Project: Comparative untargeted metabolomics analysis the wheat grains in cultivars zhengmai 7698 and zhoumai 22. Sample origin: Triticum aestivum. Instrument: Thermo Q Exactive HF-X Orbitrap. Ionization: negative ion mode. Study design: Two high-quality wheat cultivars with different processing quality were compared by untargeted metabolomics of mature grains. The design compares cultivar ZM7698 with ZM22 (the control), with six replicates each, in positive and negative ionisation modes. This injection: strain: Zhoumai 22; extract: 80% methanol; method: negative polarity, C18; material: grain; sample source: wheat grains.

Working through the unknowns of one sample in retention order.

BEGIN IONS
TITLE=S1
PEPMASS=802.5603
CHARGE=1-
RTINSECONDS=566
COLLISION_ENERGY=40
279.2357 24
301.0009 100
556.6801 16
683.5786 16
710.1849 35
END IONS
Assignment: Ion formula C43H81NO10P-; adduct and structure open.

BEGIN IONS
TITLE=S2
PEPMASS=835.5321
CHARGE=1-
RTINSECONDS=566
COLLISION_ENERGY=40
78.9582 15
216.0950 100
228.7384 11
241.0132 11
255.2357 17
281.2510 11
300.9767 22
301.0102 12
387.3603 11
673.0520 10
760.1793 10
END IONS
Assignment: Best ion formula, uncertain: C43H80O13P-. This scan alone may not settle the call. The spectrum may be mixed.

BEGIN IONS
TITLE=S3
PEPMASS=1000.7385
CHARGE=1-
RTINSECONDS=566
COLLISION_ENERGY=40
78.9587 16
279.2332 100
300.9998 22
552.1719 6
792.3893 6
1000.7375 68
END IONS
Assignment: Likely formula C59H104NO9P ([M-H]-, ion C59H103NO9P-).

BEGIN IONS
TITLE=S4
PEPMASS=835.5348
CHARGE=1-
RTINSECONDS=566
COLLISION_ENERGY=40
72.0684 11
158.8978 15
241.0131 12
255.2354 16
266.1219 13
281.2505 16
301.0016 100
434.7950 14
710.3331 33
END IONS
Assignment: Best ion formula, uncertain: C43H80O13P-. The spectrum may be mixed.

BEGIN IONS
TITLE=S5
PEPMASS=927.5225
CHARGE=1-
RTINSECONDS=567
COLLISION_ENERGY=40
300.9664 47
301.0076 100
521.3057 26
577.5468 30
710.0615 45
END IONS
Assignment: A weak lead: PI 36:3, C45H81O13P, [M-H+HCOONa]-. Another ion of the same compound would help confirm this. Confidence 0.67.
Peak assignments: m/z 301.0076 C9H11NaO8P-

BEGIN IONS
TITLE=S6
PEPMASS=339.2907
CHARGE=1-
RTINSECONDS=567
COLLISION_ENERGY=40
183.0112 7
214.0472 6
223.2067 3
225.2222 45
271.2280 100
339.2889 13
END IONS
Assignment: Ion formula C21H39O3-; adduct and structure open. The spectrum may be mixed.

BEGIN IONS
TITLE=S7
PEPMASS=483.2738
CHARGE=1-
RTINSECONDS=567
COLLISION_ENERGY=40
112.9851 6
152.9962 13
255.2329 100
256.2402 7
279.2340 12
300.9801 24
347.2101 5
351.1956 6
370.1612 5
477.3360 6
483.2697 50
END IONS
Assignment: Ion formula C22H44O9P-; adduct and structure open. This scan alone may not settle the call.

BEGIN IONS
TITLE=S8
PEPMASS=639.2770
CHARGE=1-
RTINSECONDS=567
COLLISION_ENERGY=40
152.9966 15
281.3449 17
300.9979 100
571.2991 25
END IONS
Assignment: Best ion formula, uncertain: C26H49NaO14P-. Another ion of the same compound would help confirm this.

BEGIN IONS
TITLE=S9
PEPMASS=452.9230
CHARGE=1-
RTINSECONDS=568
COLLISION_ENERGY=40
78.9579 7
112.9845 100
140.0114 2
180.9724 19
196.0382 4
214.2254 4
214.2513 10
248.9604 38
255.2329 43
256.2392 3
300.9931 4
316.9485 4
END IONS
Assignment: Reads as inorganic or metal-containing ion. Confidence 0.80.

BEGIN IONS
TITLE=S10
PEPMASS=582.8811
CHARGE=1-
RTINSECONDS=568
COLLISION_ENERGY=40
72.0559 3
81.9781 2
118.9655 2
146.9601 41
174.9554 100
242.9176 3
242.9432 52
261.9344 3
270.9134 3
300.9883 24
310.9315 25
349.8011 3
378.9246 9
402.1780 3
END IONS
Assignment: Reads as inorganic or metal-containing ion. Confidence 0.80.

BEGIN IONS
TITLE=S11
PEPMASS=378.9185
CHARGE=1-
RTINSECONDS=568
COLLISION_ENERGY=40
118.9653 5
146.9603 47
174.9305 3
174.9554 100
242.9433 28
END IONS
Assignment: Reads as inorganic or metal-containing ion. Confidence 0.80.

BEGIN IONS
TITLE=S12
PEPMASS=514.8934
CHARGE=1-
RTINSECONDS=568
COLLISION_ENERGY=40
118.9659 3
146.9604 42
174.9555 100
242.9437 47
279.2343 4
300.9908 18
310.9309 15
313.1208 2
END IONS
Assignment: Reads as inorganic or metal-containing ion. This scan alone may not settle the call. Confidence 0.78.

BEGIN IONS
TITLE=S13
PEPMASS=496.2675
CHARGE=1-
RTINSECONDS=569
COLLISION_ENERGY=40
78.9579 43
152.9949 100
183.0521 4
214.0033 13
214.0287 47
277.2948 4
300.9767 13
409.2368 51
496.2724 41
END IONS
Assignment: Likely the lipid LPS 16:0 (C22H44NO9P, [M-H]-). Confidence 0.84.
Peak assignments: m/z 78.9579 O3P-; m/z 152.9949 C3H6O5P-; m/z 214.0033 C8H7O5P-•

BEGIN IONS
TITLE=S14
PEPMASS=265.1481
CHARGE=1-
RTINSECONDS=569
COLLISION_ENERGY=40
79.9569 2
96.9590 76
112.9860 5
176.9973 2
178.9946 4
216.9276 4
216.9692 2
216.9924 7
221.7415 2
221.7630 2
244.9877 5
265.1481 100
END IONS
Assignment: Ranked ion formulas (unconfirmed): C12H25O4S- (33% of fragment height). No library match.

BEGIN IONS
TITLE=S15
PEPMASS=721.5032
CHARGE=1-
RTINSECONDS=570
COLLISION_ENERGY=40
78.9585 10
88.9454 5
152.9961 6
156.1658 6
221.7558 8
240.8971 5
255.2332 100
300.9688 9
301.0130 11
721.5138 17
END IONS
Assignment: Ion formula C38H74O10P-; adduct and structure open. This scan alone may not settle the call.
